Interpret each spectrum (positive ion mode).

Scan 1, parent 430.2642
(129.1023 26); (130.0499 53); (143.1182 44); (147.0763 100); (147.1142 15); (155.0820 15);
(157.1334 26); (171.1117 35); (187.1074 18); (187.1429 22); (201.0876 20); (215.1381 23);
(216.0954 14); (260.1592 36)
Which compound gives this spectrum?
Best ion formula, uncertain: C19H36N5O6+. Confidence 0.52. tR 65 s.
Peaks: 260.1592 C11H22N3O4+ loss of C8H14N2O2 | 215.1381 C10H19N2O3+ | 201.0876 C8H13N2O4+ | 187.1429 C9H19N2O2+ | 187.1074 C8H15N2O3+ | 171.1117 C8H15N2O2+ | 157.1334 C8H17N2O+ | 155.0820 C7H11N2O2+ | 147.0763 C5H11N2O3+ | 143.1182 C7H15N2O+ | 130.0499 C5H8NO3+

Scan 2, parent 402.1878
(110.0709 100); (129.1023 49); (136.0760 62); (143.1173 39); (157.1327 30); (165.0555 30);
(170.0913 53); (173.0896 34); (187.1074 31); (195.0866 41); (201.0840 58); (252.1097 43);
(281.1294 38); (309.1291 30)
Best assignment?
Low-mass fragments fit 136.0760 C8H10NO+. tR 66 s.

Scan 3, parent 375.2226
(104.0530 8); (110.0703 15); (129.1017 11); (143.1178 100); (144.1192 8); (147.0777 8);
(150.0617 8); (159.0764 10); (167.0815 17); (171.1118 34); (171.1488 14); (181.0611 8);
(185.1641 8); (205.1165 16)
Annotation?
Candidate ion formulas, none certain: C16H31N4O6+ 0.10. Low-mass fragments fit 110.0703 C5H8N3+. tR 67 s.

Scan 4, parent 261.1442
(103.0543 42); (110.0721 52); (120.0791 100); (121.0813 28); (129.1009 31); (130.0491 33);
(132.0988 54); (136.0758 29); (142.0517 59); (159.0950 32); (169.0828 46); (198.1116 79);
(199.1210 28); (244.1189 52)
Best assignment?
Ion formula C11H21N2O5+; adduct and structure open. This scan alone may not settle the call. tR 69 s.

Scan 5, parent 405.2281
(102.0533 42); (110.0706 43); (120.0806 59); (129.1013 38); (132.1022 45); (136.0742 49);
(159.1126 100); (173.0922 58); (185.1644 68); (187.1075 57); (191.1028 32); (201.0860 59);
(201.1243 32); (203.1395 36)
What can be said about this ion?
Low-mass fragments fit 132.1022 C6H14NO2+, 110.0706 C5H8N3+. tR 71 s.

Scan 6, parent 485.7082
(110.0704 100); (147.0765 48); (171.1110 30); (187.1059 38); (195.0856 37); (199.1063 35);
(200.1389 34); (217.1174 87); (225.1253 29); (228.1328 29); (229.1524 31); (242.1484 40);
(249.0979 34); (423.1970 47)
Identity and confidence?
Low-mass fragments fit 110.0704 C5H8N3+. tR 76 s.

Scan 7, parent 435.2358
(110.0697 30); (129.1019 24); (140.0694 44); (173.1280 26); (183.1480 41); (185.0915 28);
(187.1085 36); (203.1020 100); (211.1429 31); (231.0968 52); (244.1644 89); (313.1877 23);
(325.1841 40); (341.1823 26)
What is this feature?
Reads as magnesium adduct ion (MgC15H38N3O8Na+). Confidence 0.59. tR 77 s.

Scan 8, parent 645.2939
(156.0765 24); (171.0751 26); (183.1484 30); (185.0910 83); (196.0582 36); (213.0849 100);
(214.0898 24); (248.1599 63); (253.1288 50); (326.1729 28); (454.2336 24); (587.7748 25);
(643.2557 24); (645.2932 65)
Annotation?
No confident match or formula. tR 79 s.

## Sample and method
Species: Mus musculus
Mass spectrometer: maXis
Preparation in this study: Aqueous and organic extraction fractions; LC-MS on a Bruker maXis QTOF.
Extract: aqueous
Study: Mouse dataset
Tags: Mouse
